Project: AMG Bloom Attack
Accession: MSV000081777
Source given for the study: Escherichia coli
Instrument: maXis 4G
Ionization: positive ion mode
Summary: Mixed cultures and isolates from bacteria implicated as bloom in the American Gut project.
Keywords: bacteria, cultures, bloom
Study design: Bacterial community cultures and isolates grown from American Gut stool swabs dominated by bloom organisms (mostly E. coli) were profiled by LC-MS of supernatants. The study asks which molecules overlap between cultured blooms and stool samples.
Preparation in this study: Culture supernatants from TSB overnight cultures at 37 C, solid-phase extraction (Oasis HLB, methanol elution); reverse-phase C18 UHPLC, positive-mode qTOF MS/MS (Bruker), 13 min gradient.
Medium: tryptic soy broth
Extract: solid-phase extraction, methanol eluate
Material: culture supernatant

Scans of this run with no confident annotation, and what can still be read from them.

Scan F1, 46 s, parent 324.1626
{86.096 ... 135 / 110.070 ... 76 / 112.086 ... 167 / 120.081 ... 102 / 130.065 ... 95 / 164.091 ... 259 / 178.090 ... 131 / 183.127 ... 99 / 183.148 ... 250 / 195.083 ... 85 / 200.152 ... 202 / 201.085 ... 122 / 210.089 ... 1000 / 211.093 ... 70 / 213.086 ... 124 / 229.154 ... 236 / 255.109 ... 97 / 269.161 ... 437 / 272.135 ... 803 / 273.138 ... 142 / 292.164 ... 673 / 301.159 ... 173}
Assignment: By mass alone: 130.065 C9H8N+, 120.081 C8H10N+, 86.096 C5H12N+.

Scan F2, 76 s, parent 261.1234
{86.096 ... 174 "C5H12N+" / 91.054 ... 102 "C7H7+" / 98.060 ... 49 "C5H8NO+" / 107.048 ... 403 "C7H7O+" / 120.080 ... 86 "C8H10N+" / 121.085 ... 73 / 129.104 ... 50 "C6H13N2O+" / 130.065 ... 45 "C9H8N+" / 132.081 ... 73 "C9H10N+" / 136.076 ... 353 "C8H10NO+" / 137.077 ... 59 / 154.075 ... 131 / 155.081 ... 174 "C7H11N2O2+" / 157.133 ... 82 / 175.084 ... 66 / 188.069 ... 61 "C11H10NO2+ (C3H7NO lost)" / 188.103 ... 45 / 203.082 ... 94 "C11H11N2O2+ (C3H6O lost)" / 233.125 ... 65 "C13H17N2O2+ (CO lost)" / 244.166 ... 110 / 245.093 ... 224 "C13H13N2O3+ (CH4 lost)" / 261.123 ... 1000 "C14H17N2O3+ precursor"}
Assignment: [M+H]+ of C14H16N2O3; probably cyclo(tyrosyl-prolyl), O=C1NC(Cc2ccc(O)cc2)C(=O)N2CCCC12 or a near isomer. Class: Carboxylic acids and derivatives.
Ranked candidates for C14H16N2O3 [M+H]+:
  cyclo(tyrosyl-prolyl), O=C1NC(Cc2ccc(O)cc2)C(=O)N2CCCC12 (0.72)
  not listed (0.28)

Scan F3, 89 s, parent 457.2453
{84.081 ... 86 "C5H10N+" / 86.096 ... 31 / 107.048 ... 65 "C7H7O+" / 110.072 ... 34 / 116.070 ... 52 "C5H10NO2+" / 129.102 ... 109 "C6H13N2O+" / 136.076 ... 150 "C8H10NO+" / 154.075 ... 55 / 155.081 ... 74 "C7H11N2O2+" / 169.135 ... 31 / 183.150 ... 26 / 197.129 ... 516 "C10H17N2O2+" / 197.166 ... 29 / 198.132 ... 43 / 229.155 ... 60 "C11H21N2O3+" / 233.130 ... 32 / 261.124 ... 1000 / 262.127 ... 173 / 341.255 ... 152 "C22H33N2O+" / 360.689 ... 241 / 361.191 ... 99 "C23H25N2O2+ (CH8N2O3 lost)" / 361.692 ... 27}
Assignment: [M+H]+ of C24H32N4O5; a weak lead is Mabetailiamide, CC(C)C1NC(=O)C2CCCN2C(=O)C(Cc2ccc(O)cc2)NC(=O)C2CCCN2C1=O or something close to it. Class: Carboxylic acids and derivatives.
Ranked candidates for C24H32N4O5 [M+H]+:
  Mabetailiamide, CC(C)C1NC(=O)C2CCCN2C(=O)C(Cc2ccc(O)cc2)NC(=O)C2CCCN2C1=O (0.56)
  not listed (0.44)

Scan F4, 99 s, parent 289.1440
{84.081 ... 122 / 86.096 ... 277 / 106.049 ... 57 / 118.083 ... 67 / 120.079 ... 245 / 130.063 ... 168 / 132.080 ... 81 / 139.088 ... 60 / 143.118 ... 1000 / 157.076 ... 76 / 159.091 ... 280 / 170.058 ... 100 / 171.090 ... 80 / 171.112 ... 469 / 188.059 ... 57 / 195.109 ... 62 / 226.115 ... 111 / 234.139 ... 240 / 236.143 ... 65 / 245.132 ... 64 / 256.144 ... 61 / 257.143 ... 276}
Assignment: By mass alone: 139.088 C7H11N2O+, 86.096 C5H12N+, 84.081 C5H10N+.

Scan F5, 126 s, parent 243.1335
{84.044 ... 289 "C4H6NO+" / 84.082 ... 83 "C5H10N+" / 86.096 ... 941 "C5H12N+" / 87.102 ... 57 / 102.060 ... 41 / 103.056 ... 50 "C8H7+" / 113.071 ... 45 "C5H9N2O+" / 120.056 ... 38 / 120.082 ... 42 "C8H10N+" / 129.065 ... 128 "C5H9N2O2+" / 129.104 ... 56 / 130.049 ... 145 "C5H8NO3+" / 141.066 ... 48 "C6H9N2O2+" / 147.115 ... 83 / 155.089 ... 41 / 197.128 ... 1000 "C10H17N2O2+ (CH2O2 lost)" / 198.130 ... 157 / 217.132 ... 107 / 225.120 ... 456 / 226.125 ... 67 / 228.180 ... 196 / 229.159 ... 37}
Assignment: C11H19N2O4+; most likely C11H18N2O4 as [M+H]+. No structure assigned. Class: Carboxylic acids and derivatives.
Ranked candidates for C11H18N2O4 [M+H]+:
  3-(5-butan-2-yl-3,6-dioxopiperazin-2-yl)propanoic acid, CCC(C)C1NC(=O)C(CCC(=O)O)NC1=O (0.07)
  PyroglutamylIsoleucine, CCC(C)C(NC(=O)C1CCC(=O)N1)C(=O)O (0.06)
  Pyroglutamylleucine, CC(C)CC(NC(=O)C1CCC(=O)N1)C(=O)O (0.05)
  not listed (0.82)

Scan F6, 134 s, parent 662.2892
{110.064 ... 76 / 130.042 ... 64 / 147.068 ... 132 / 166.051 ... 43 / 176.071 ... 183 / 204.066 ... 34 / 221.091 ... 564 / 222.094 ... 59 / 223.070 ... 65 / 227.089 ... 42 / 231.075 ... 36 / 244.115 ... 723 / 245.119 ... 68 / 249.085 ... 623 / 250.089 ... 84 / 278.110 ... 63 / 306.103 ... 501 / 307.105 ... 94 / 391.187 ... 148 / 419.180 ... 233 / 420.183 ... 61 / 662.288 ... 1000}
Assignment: Formula candidates: C36H44N3O7S+ 0.24.

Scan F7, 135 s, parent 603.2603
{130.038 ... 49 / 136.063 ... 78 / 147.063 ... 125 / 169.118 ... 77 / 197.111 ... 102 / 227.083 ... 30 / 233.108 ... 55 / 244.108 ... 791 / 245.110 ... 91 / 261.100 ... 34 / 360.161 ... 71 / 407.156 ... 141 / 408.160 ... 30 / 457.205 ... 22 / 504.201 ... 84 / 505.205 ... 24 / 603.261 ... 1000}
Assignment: Formula candidates: C36H35N4O5+ 0.15.

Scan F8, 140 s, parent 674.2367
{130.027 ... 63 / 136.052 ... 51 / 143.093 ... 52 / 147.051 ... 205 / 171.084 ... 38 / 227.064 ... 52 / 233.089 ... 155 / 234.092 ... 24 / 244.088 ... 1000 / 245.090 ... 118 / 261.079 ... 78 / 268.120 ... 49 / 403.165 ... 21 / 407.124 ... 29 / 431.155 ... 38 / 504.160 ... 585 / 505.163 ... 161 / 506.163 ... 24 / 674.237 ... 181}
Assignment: Formula candidates: C40H36NO9+ 0.08.

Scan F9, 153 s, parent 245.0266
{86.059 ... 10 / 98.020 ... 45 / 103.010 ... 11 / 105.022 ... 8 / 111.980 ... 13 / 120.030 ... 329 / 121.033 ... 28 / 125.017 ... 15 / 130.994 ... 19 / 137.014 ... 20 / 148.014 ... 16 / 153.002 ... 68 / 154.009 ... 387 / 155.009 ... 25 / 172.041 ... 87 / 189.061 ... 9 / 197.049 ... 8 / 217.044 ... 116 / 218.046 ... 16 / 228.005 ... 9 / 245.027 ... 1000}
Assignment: Formula candidates: C8H10ClN4OS+ 0.18.

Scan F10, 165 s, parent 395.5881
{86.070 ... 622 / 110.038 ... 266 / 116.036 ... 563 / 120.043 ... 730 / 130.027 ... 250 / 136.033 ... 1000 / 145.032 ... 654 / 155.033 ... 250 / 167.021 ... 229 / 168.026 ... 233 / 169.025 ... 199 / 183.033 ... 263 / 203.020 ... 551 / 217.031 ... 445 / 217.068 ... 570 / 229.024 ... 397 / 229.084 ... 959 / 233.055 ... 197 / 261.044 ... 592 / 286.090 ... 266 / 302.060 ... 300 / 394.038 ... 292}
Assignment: By mass alone: 86.070 C3H8N3+.

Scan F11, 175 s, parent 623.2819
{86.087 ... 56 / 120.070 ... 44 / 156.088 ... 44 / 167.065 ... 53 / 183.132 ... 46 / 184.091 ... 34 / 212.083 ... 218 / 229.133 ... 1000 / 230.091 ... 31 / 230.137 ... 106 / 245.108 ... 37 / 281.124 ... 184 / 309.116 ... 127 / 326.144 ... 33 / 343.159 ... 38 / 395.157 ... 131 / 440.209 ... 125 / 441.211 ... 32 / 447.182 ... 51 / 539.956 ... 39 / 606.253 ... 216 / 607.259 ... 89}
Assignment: Losses from the precursor: NH3 to 606.253. Formula candidates: C36H39N4O6+ 0.13; C34H40N4NaO6+ 0.08.

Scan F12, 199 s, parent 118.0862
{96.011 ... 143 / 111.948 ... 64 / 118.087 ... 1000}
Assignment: Best ion formula, uncertain: C5H12NO2+. This scan alone may not settle the call.

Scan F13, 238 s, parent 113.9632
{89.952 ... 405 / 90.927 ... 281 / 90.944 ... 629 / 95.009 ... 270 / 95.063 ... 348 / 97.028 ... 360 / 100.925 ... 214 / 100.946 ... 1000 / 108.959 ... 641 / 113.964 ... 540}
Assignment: Reads as iron adduct ion (FeC2H4NO+). This scan alone may not settle the call.

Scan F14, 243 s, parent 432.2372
{80.948 ... 51 / 86.097 ... 56 "C5H12N+" / 91.052 ... 57 / 107.054 ... 64 / 119.085 ... 1000 "C9H11+" / 129.051 ... 61 / 132.050 ... 46 / 135.080 ... 516 "C9H11O+" / 136.082 ... 65 / 137.085 ... 53 / 147.059 ... 69 / 191.943 ... 50 / 194.018 ... 54 / 239.155 ... 53 / 281.135 ... 91 "C15H21O5+" / 303.115 ... 45 / 320.172 ... 56 / 322.189 ... 56 / 388.181 ... 46 / 415.212 ... 102 "C24H31O6+ (NH3 lost)" / 416.213 ... 62 / 430.180 ... 48}
Assignment: Composition C24H34NO6+; not identified further. This scan alone may not settle the call.

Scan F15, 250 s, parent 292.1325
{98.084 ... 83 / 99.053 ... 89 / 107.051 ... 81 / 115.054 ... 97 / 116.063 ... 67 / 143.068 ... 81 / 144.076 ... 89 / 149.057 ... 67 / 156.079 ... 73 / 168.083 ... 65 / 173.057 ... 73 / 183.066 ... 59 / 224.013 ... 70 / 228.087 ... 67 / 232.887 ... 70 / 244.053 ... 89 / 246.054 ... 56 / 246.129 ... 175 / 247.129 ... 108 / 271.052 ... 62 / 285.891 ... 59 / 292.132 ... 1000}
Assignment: Best ion formula, uncertain: C19H18NO2+.

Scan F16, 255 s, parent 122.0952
{103.053 ... 58 / 105.069 ... 1000 "C8H9+ (NH3 lost)" / 122.096 ... 337 "C8H12N+ precursor"}
Assignment: Composition C8H12N+; not identified further. This scan alone may not settle the call.

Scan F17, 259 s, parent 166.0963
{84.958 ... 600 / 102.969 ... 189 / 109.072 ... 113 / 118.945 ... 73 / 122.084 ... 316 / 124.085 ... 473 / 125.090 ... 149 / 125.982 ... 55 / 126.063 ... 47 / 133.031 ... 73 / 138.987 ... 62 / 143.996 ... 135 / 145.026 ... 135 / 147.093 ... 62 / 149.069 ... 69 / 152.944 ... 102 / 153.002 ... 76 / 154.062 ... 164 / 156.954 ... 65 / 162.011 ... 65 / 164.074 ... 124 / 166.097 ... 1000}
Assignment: Best ion formula, uncertain: C8H12N3O+. This scan alone may not settle the call. Some main peaks are unassigned, so the spectrum may be mixed.

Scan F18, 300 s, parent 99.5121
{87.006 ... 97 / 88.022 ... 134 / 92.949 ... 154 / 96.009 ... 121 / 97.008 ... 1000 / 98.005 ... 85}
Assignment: Not annotated.

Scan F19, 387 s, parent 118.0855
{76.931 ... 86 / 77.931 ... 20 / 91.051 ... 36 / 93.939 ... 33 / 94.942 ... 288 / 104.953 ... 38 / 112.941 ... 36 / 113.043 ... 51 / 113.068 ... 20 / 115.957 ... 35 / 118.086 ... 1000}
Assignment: Composition C5H12NO2+; not identified further. This scan alone may not settle the call.

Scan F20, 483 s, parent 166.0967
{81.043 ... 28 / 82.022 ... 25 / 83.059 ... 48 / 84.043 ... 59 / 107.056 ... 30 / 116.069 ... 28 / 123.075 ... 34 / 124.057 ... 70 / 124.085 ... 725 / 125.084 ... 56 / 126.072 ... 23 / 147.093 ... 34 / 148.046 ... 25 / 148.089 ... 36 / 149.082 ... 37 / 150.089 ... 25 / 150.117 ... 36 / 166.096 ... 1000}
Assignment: Composition C8H12N3O+; not identified further. This scan alone may not settle the call.

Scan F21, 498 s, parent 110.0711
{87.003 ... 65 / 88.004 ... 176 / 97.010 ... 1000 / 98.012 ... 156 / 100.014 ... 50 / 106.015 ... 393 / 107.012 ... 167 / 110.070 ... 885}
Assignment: C5H8N3+; most likely C5H7N3 as [M+H]+. No structure assigned. Some main peaks are unassigned, so the spectrum may be mixed.

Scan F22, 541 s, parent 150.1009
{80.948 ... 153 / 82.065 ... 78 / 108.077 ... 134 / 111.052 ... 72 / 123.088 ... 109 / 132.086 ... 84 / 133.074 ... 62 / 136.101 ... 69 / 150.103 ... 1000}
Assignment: Best ion formula, uncertain: C8H12N3+. This scan alone may not settle the call.
